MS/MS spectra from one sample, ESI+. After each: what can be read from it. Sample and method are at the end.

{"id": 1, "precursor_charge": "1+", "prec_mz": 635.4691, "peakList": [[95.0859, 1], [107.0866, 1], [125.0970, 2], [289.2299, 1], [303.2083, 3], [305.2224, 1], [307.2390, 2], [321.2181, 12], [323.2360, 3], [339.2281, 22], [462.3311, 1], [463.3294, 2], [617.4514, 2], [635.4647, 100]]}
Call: By mass alone: 125.0970 C8H13O+, 107.0866 C8H11+, 95.0859 C7H11+. RT 8.6 min.

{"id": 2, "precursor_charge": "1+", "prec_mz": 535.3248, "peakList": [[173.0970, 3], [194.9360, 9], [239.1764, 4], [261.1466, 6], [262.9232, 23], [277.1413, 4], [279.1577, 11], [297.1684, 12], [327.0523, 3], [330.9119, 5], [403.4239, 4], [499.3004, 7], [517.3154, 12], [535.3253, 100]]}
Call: Neutral losses: H2O to 517.3154. RT 8.6 min.

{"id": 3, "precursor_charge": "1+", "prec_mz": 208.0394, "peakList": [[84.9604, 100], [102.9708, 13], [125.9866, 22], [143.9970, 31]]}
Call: Likely calcium adduct ion: CaC7H10N3O2+. (p = 0.80). RT 8.6 min.

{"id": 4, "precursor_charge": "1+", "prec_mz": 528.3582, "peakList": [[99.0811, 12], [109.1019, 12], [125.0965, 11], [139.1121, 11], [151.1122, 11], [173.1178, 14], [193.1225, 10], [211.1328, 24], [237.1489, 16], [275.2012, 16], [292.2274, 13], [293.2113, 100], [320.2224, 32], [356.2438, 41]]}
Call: By mass alone: 125.0965 C8H13O+, 109.1019 C8H13+, 99.0811 C6H11O+. RT 8.7 min.

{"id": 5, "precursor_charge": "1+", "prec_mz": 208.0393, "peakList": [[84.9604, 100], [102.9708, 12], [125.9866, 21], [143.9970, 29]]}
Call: Likely calcium adduct ion: CaC7H10N3O2+. (p = 0.80). RT 8.7 min.

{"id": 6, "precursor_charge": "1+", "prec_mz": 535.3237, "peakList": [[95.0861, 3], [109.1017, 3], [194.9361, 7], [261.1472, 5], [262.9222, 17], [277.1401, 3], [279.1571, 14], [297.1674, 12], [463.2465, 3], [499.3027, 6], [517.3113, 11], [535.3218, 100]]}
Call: Neutral losses: 2 H2O to 499.3027. By mass alone: 109.1017 C8H13+, 95.0861 C7H11+. RT 8.7 min.

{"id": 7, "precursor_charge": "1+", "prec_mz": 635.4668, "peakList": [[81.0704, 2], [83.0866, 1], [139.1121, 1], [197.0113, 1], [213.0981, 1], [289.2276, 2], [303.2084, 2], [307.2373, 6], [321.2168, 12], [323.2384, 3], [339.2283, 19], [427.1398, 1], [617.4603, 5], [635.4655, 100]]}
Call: By mass alone: 83.0866 C6H11+, 81.0704 C6H9+. RT 8.8 min.

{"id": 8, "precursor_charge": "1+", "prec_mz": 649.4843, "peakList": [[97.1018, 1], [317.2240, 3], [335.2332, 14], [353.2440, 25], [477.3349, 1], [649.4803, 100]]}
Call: Formula candidates: C34H69N2O7S+, score 0.23. RT 8.8 min.

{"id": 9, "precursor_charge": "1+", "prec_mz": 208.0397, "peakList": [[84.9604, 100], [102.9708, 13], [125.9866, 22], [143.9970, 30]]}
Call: Likely calcium adduct ion: CaC7H10N3O2+. (p = 0.80). RT 8.8 min.

{"id": 10, "precursor_charge": "1+", "prec_mz": 329.2144, "peakList": [[79.0551, 18, "C6H7+"], [81.0706, 23, "C6H9+"], [87.0269, 22, "C4H7S+"], [93.0707, 21, "C7H9+"], [95.0860, 20, "C7H11+"], [107.0861, 20, "C8H11+"], [135.1169, 26, "C10H15+"], [141.0735, 43, "C8H13S+"], [227.1106, 24, "C12H19O2S+"], [268.2639, 26], [277.2165, 18, "C18H29O2+ loss of H4OS"], [293.1923, 37], [311.2040, 100, "C18H31O2S+ loss of H2O"], [329.2155, 19, "precursor"]]}
Call: Best ion formula, uncertain: C18H33O3S+. (p = 0.76). RT 8.9 min.

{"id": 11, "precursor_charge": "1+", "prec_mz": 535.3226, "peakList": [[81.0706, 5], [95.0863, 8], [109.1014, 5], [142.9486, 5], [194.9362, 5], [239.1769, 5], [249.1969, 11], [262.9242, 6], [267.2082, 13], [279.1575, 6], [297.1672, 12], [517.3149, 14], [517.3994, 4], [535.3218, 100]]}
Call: Formula candidates: C25H47N2O10+, score 0.60. Top candidate: [M+H]+ of C25H46N2O10. Under C25H47N2O10+: fragment formulas: 517.3149 C25H45N2O9+, 297.1672 C11H25N2O7+, 279.1575 C11H23N2O6+, 267.2082 C15H27N2O2+, 249.1969 C15H25N2O+, 239.1769 C13H23N2O2+, 109.1014 C8H13+, 95.0863 C7H11+, 81.0706 C6H9+. Neutral losses: H2O to 517.3149. RT 8.9 min.

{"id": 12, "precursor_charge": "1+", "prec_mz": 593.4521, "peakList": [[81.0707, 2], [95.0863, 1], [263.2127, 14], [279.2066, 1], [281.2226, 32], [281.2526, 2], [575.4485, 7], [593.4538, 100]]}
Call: Formula candidates: C34H61N2O6+, score 0.53. Under C34H61N2O6+: main product ions: 281.2226 C16H29N2O2+, 279.2066 C16H27N2O2+, 263.2127 C16H27N2O+, 95.0863 C7H11+, 81.0707 C6H9+. RT 8.9 min.

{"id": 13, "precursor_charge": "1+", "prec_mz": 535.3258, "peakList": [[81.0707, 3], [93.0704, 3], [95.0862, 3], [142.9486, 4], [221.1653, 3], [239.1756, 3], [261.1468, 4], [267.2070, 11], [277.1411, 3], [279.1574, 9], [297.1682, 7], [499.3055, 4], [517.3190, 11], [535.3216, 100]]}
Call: Formula candidates: C29H44N4NaO4+, score 0.13. Neutral losses: 2 H2O to 499.3055. By mass alone: 95.0862 C7H11+, 93.0704 C7H9+, 81.0707 C6H9+. RT 8.9 min.

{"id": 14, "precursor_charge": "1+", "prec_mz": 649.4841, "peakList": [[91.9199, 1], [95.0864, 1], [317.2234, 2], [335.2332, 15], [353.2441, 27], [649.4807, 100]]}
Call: Formula candidates: C34H69N2O7S+, score 0.16. By mass alone: 95.0864 C7H11+. RT 8.9 min.

{"id": 15, "precursor_charge": "1+", "prec_mz": 535.3237, "peakList": [[83.0866, 3, "C6H11+"], [95.0863, 5, "C7H11+"], [99.0812, 5, "C6H11O+"], [147.1178, 3, "C11H15+"], [159.1176, 4, "C12H15+"], [239.1778, 4], [261.1470, 4, "C14H22NaO3+"], [262.9246, 7], [279.1578, 8, "C14H24NaO4+"], [297.1687, 11, "C14H26NaO5+"], [481.2952, 4], [499.3014, 5], [517.3170, 14, "C28H46NaO7+ loss of H2O"], [535.3251, 100, "precursor"]]}
Call: Best ion formula, uncertain: C28H48NaO8+. (p = 0.73). RT 9.0 min.

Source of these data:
Source: Mus musculus
MS platform: Q Exactive
Treatment: iron-enriched diet (0.6% Fe)
Time: day 75
Extract: methanol-water (4:1)
Method: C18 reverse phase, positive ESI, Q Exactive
Material: feces
Health: healthy
Project: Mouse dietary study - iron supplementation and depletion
Tags: Dietary study, iron, metals
